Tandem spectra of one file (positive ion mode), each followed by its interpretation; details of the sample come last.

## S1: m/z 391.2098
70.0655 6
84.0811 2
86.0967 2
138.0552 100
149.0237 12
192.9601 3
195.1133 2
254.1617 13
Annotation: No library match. Formula: undetermined. Low-mass fragments fit 138.0552 C7H8NO2+, 70.0655 C4H8N+. tR 0.7 min.

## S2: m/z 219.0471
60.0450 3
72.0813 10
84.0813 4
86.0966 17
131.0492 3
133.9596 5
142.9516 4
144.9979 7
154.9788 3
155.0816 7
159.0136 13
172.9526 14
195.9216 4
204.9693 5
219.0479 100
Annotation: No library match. Formula: undetermined. tR 0.7 min.

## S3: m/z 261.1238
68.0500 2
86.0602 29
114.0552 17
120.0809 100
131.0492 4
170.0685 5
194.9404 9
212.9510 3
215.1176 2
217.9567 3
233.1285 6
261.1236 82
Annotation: Likely cyclo(-L-Phe-D-6-Hyp), O=C1C(Cc2ccccc2)N=C(O)C2(O)CCCN12 or a close isomer (C14H16N2O3, [M+H]+). Class: Carboxylic acids and derivatives. tR 4.1 min.
Possible structures for C14H16N2O3 [M+H]+ (probability): cyclo(Phe-4-Hyp), O=C1C(Cc2ccccc2)N=C(O)C2CC(O)CN12, p=0.30; cyclo(-L-Phe-D-6-Hyp), O=C1C(Cc2ccccc2)N=C(O)C2(O)CCCN12, p=0.22; O=C1NC(Cc2ccccc2)C(=O)N2CCC(O)C12, p=0.08; 3S-hydroxylcyclo(S-Pro-S-Phe), O=C1NC(Cc2ccccc2)C(=O)N2C(O)CCC12, p=0.06; not listed, p=0.34

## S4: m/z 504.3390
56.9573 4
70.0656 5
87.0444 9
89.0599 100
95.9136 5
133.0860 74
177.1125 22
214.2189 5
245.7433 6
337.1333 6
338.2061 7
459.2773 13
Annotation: Tentatively CCOCCOCCOCCOCCOCCOCCOCCOCCOCCOCCO (C22H46O11, [M+NH4]+). Class: Organooxygen compounds. tR 4.5 min.
Possible structures for C22H46O11 [M+NH4]+ (probability): CCOCCOCCOCCOCCOCCOCCOCCOCCOCCOCCO, p=0.62; OCCOCCOCCOCCOCCCCOCCOCCOCCOCCOCCO, p=0.03; not listed, p=0.35

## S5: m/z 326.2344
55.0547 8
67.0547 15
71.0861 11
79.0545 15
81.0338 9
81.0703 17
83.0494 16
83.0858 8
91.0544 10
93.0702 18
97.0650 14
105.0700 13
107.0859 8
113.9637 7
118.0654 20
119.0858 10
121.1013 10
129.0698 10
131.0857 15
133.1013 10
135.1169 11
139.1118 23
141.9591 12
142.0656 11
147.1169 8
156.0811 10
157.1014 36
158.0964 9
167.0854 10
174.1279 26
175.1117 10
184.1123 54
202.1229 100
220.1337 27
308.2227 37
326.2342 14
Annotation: Ion formula probably C18H32NO4+. tR 8.5 min.

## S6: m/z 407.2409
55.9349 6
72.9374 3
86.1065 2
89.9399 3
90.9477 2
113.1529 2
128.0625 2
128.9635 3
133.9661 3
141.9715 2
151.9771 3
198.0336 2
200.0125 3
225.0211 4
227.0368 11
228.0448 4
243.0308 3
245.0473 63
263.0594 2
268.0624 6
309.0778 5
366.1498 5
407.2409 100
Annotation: Ion formula probably C21H36NaO6+. This ion alone may not settle the call. tR 8.6 min.

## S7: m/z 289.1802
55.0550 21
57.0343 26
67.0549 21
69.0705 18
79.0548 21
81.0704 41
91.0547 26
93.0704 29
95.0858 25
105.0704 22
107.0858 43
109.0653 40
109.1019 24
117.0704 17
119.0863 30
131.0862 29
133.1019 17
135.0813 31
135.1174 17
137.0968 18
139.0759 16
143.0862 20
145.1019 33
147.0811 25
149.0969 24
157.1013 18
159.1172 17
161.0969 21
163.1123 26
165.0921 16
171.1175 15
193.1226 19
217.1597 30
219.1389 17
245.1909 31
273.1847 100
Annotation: The ion is C18H25O3+. tR 9.1 min.

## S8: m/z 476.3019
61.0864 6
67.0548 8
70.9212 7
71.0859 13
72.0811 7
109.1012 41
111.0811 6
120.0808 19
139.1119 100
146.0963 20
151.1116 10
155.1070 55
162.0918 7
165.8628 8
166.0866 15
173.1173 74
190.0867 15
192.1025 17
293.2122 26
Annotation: Ion formula probably C27H42NO6+. This ion alone may not settle the call. tR 9.5 min.

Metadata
MS platform: Q Exactive
Sample: material: Tomato; extract: methanol-water 1:1; method: reverse phase C18, positive ESI, Q Exactive
Study: Burger ingredients common human diet
